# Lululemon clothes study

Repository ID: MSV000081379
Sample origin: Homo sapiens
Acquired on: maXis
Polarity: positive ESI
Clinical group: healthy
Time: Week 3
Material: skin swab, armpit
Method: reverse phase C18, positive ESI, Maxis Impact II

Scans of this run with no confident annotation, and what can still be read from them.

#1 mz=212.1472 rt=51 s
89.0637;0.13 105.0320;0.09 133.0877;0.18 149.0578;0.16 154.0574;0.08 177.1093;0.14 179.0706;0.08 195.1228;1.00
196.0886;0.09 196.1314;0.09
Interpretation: Neutral losses: NH3 to 195.1228, H2O + NH3 to 177.1093.

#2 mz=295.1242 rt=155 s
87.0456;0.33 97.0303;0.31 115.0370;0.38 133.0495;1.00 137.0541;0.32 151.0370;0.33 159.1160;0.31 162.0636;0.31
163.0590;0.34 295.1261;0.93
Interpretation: Fragments with one fitting formula: 97.0303 C5H5O2+, 87.0456 C4H7O2+.

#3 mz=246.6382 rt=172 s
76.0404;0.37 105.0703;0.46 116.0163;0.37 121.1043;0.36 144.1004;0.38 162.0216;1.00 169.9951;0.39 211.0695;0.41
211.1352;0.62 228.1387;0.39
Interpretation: Unknown.
